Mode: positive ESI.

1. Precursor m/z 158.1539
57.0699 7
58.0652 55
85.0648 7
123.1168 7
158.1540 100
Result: Tentatively 2,2,6,6-Tetramethyl-4-piperidinol, CC1(C)CC(O)CC(C)(C)N1 (C9H19NO, [M+H]+). Likely class: Piperidines.
Peak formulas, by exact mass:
- 57.0699 C4H9+
- 58.0652 C3H8N+
- 85.0648 C5H9O+ loss of C4H11N
- 123.1168 C9H15+ loss of H2O + NH3
- 158.1540 C9H20NO+ (precursor)
Candidates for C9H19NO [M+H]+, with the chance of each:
- 2,2,6,6-Tetramethyl-4-piperidinol, CC1(C)CC(O)CC(C)(C)N1, p=0.62
- 2,2,5,6-tetramethylpiperidin-4-ol, CC1NC(C)(C)CC(O)C1C, p=0.03
- none of these, p=0.35

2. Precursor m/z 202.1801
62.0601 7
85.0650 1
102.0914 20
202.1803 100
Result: [M+H]+ of C11H23NO2, probably 4-Hydroxy-1-(2-hydroxyethyl)-2,2,6,6-tetramethylpiperidine, CC1(C)CC(O)CC(C)(C)N1CCO. Likely class: Piperidines.
Peak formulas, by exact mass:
- 62.0601 C2H8NO+
- 85.0650 C5H9O+
- 102.0914 C5H12NO+
- 202.1803 C11H24NO2+ (precursor)
Candidates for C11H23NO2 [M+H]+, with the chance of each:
- 4-Hydroxy-1-(2-hydroxyethyl)-2,2,6,6-tetramethylpiperidine, CC1(C)CC(O)CC(C)(C)N1CCO, p=0.78
- 1-(2-hydroxyethyl)-2,2,5,6-tetramethylpiperidin-4-ol, CC1C(O)CC(C)(C)N(CCO)C1C, p=0.04
- 1-(2-hydroxyethyl)-2,2,5,5-tetramethylpiperidin-4-ol, CC1(C)CN(CCO)C(C)(C)CC1O, p=0.04
- none of these, p=0.14

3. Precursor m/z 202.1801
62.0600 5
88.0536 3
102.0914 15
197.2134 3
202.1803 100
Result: Tentatively 4-Hydroxy-1-(2-hydroxyethyl)-2,2,6,6-tetramethylpiperidine, CC1(C)CC(O)CC(C)(C)N1CCO (C11H23NO2, [M+H]+).
Peak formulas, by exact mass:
- 62.0600 C2H8NO+
- 102.0914 C5H12NO+
- 202.1803 C11H24NO2+ (precursor)
Candidates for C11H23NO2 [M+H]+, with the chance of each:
- 4-Hydroxy-1-(2-hydroxyethyl)-2,2,6,6-tetramethylpiperidine, CC1(C)CC(O)CC(C)(C)N1CCO, p=0.66
- none of these, p=0.34

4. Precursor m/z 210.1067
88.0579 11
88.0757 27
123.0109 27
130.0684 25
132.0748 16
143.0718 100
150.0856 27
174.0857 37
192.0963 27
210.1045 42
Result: Mass differences fit H2O to 192.0963, 2 H2O to 174.0857, C2H4O2 to 150.0856.

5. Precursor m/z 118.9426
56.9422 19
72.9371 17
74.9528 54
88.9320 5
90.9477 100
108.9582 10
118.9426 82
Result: Reads as inorganic or metal-containing ion.

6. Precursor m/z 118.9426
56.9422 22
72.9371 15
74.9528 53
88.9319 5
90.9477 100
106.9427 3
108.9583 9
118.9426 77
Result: Reads as inorganic or metal-containing ion.

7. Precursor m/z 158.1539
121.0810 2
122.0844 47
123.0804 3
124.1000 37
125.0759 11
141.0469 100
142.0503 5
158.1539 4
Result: The ion is C9H20NO+. This scan alone may not settle the call. Much of the strong signal is not assigned to this ion.

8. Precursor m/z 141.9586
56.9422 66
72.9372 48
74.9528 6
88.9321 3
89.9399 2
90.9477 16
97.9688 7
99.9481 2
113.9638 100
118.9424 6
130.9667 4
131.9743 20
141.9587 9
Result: Reads as inorganic or metal-containing ion.

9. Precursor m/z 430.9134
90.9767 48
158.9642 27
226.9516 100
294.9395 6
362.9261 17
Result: Reads as inorganic or metal-containing ion.

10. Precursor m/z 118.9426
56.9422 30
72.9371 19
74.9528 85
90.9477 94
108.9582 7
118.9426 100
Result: Reads as inorganic or metal-containing ion.

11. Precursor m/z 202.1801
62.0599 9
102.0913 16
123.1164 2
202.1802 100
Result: [M+H]+ of C11H23NO2, probably 4-Hydroxy-1-(2-hydroxyethyl)-2,2,6,6-tetramethylpiperidine, CC1(C)CC(O)CC(C)(C)N1CCO. Likely class: Piperidines.
Peak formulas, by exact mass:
- 62.0599 C2H8NO+
- 102.0913 C5H12NO+
- 123.1164 C9H15+ loss of C2H9NO2
- 202.1802 C11H24NO2+ (precursor)
Candidates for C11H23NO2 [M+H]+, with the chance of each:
- 4-Hydroxy-1-(2-hydroxyethyl)-2,2,6,6-tetramethylpiperidine, CC1(C)CC(O)CC(C)(C)N1CCO, p=0.78
- 1-(2-hydroxyethyl)-2,2,5,6-tetramethylpiperidin-4-ol, CC1C(O)CC(C)(C)N(CCO)C1C, p=0.04
- 1-(2-hydroxyethyl)-2,2,5,5-tetramethylpiperidin-4-ol, CC1(C)CN(CCO)C(C)(C)CC1O, p=0.04
- none of these, p=0.14

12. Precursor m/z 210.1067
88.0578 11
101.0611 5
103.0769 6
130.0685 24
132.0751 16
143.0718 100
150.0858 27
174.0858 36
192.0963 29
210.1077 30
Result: Mass differences fit H2O to 192.0963, 2 H2O to 174.0858, C2H4O2 to 150.0858.

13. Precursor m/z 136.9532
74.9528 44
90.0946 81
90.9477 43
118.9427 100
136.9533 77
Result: Reads as inorganic or metal-containing ion.

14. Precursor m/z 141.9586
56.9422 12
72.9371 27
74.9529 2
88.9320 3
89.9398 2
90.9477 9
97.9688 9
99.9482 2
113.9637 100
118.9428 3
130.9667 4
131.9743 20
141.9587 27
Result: Reads as inorganic or metal-containing ion.

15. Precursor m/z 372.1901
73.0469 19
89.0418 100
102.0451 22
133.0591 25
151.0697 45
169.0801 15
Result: Ranked ion formulas (unconfirmed): C21H27FN3S+ 0.10.

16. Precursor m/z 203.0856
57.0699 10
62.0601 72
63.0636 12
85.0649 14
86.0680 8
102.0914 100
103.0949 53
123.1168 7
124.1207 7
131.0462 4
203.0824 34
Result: Small ions: 102.0914 C5H12NO+, 85.0649 C5H9O+, 62.0601 C2H8NO+, 57.0699 C4H9+.

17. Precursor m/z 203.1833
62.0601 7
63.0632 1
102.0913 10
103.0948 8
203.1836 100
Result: The ion is C11H24NO2+. What was isolated is the M+1 isotope of that ion.

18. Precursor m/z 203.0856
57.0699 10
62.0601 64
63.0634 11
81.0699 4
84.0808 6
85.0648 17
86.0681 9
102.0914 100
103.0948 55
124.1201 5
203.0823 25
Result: Small ions: 102.0914 C5H12NO+, 85.0648 C5H9O+, 84.0808 C5H10N+, 62.0601 C2H8NO+, 57.0699 C4H9+.

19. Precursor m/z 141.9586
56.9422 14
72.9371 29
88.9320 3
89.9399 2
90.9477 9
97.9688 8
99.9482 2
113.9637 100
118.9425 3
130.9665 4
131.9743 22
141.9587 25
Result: Reads as inorganic or metal-containing ion.

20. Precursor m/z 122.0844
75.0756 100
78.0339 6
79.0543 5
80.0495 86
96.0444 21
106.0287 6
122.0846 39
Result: Small ions: 80.0495 C5H6N+, 79.0543 C6H7+, 78.0339 C5H4N+.

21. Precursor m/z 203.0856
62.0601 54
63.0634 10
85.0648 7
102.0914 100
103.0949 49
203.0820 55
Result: Small ions: 102.0914 C5H12NO+, 85.0648 C5H9O+, 62.0601 C2H8NO+.

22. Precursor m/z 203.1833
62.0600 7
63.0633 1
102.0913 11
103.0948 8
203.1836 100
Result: The ion is C11H24NO2+. What was isolated is the M+1 isotope of that ion.

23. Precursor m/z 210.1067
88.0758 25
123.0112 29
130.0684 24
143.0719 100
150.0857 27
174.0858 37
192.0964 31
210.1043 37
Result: Mass differences fit H2O to 192.0964, 2 H2O to 174.0858, C2H4O2 to 150.0857.

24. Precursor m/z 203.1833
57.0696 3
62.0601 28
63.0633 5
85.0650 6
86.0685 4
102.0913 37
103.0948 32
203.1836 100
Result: The ion is C11H24NO2+. Likely class: Piperidines. What was isolated is the M+1 isotope of that ion.

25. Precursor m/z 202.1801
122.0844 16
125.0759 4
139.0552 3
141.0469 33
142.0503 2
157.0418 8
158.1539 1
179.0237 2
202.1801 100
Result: The ion is C11H24NO2+. This scan alone may not settle the call.

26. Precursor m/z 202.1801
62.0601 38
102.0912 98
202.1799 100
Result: Tentatively 4-Hydroxy-1-(2-hydroxyethyl)-2,2,6,6-tetramethylpiperidine, CC1(C)CC(O)CC(C)(C)N1CCO (C11H23NO2, [M+H]+).
Peak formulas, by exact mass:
- 62.0601 C2H8NO+
- 102.0912 C5H12NO+
- 202.1799 C11H24NO2+ (precursor)
Candidates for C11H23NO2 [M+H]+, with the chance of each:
- 4-Hydroxy-1-(2-hydroxyethyl)-2,2,6,6-tetramethylpiperidine, CC1(C)CC(O)CC(C)(C)N1CCO, p=0.70
- none of these, p=0.30

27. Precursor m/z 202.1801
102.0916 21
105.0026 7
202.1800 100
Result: Tentatively 4-Hydroxy-1-(2-hydroxyethyl)-2,2,6,6-tetramethylpiperidine, CC1(C)CC(O)CC(C)(C)N1CCO (C11H23NO2, [M+H]+). This scan alone may not settle the call.
Peak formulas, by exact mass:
- 102.0916 C5H12NO+
- 202.1800 C11H24NO2+ (precursor)
Candidates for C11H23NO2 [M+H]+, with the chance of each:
- 4-Hydroxy-1-(2-hydroxyethyl)-2,2,6,6-tetramethylpiperidine, CC1(C)CC(O)CC(C)(C)N1CCO, p=0.65
- none of these, p=0.35

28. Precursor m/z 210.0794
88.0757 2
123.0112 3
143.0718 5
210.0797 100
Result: The ion is C7H16NO4S+.

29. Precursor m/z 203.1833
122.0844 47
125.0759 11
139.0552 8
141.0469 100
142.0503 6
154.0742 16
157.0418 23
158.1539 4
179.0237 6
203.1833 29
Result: The ion is C11H24NO2+. What was isolated is the M+1 isotope of that ion.
